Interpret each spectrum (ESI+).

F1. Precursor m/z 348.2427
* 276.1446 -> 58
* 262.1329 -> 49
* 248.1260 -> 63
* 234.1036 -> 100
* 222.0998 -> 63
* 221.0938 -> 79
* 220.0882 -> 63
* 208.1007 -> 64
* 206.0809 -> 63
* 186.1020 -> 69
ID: Formula candidates: C23H30N3+ (score 0.49, explains 58%). Elutes at 2.2 min.

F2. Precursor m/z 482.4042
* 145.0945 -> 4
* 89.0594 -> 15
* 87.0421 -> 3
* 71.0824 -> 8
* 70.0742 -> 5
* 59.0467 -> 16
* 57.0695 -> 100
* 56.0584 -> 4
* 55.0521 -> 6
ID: Fragments with one fitting formula: 89.0594 C4H9O2+, 57.0695 C4H9+. Elutes at 2.2 min.

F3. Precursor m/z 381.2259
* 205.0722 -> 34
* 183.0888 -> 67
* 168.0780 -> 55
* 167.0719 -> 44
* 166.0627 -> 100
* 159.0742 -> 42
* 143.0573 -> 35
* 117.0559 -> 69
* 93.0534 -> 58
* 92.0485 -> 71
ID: Fragments with one fitting formula: 93.0534 C3H9O3+. Elutes at 1.6 min.

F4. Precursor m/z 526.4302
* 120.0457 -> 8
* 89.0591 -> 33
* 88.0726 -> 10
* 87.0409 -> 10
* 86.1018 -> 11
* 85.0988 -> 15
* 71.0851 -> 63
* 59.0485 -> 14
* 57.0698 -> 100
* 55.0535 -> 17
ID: Fragments with one fitting formula: 89.0591 C4H9O2+, 71.0851 C5H11+, 59.0485 C3H7O+, 57.0698 C4H9+, 55.0535 C4H7+. Elutes at 2.2 min.

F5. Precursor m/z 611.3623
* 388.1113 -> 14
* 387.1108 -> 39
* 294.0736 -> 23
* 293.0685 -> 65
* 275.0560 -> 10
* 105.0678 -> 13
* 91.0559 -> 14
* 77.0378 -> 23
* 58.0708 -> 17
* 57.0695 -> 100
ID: Fragments with one fitting formula: 57.0695 C4H9+. Elutes at 3.3 min.

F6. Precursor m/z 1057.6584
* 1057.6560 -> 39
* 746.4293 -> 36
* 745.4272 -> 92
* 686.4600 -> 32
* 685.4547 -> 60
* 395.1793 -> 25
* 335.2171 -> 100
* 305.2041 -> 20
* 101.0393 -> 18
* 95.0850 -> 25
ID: Unknown. Elutes at 3.2 min.

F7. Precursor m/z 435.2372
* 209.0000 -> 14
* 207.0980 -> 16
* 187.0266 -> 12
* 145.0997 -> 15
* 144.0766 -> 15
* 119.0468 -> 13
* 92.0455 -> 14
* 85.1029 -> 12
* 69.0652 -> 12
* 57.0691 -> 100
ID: Fragments with one fitting formula: 57.0691 C4H9+. Elutes at 2.2 min.

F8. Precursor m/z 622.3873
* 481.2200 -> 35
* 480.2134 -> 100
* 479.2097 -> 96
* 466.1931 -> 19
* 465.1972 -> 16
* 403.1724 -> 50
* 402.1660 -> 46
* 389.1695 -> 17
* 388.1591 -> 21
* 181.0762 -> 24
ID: Not annotated. Elutes at 3.4 min.

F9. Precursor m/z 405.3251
* 221.1054 -> 77 C15H13N2+
* 209.1031 -> 32
* 208.0968 -> 100
* 207.0923 -> 43 C14H11N2+
* 206.0916 -> 24
* 205.0849 -> 64
* 204.0796 -> 72 C15H10N+
* 194.0955 -> 18 C14H12N+
* 143.0591 -> 47 C9H7N2+
* 116.0479 -> 32 C8H6N+
ID: Likely formula C28H40N2 ([M+H]+, ion C28H41N2+). Confidence 0.76. Elutes at 3.0 min.

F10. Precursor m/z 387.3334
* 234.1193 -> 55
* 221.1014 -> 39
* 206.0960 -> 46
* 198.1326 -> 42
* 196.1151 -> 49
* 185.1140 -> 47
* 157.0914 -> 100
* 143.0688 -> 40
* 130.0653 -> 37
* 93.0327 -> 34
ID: Composition C23H44N2NaO+; not identified further. This ion alone may not settle the call. Much of the strong signal is not assigned to this ion. Elutes at 3.0 min.

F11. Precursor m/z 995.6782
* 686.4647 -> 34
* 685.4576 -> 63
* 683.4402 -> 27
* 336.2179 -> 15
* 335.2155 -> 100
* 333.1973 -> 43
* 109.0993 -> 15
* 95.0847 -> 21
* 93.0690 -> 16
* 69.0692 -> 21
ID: Fragments with one fitting formula: 69.0692 C5H9+. Elutes at 3.2 min.

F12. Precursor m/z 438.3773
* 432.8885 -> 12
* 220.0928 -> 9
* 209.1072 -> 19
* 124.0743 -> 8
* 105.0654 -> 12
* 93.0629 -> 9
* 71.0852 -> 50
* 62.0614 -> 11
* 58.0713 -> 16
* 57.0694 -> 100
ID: Fragments with one fitting formula: 71.0852 C5H11+, 62.0614 C2H8NO+, 57.0694 C4H9+. Elutes at 2.2 min.

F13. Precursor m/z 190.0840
* 129.0546 -> 19
* 117.0594 -> 8
* 78.0366 -> 16
* 77.0377 -> 100 C6H5+
* 63.0221 -> 9 C5H3+
* 55.0295 -> 11
* 54.0326 -> 9 C3H4N+
* 53.0356 -> 7
* 51.9417 -> 10
* 51.0226 -> 52 C4H3+
ID: Tentative composition C11H12NO2+. This scan alone may not settle the call. Confidence 0.89. Elutes at 0.8 min.

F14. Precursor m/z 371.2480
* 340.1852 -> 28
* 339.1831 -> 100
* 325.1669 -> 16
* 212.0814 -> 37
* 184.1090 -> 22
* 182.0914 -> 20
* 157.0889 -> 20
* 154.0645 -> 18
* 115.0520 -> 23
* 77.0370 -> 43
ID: Unknown. Elutes at 2.8 min.

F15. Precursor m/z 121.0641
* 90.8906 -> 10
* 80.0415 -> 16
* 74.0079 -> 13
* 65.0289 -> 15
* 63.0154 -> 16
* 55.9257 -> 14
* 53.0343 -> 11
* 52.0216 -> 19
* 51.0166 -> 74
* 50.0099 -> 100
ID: Tentative composition C8H9O+. This ion alone may not settle the call. Much of the strong signal is not assigned to this ion. Elutes at 0.5 min.

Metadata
Species: Antarctic bacteria
Instrument: Agilent QTOF
Medium: CGA
Dataset: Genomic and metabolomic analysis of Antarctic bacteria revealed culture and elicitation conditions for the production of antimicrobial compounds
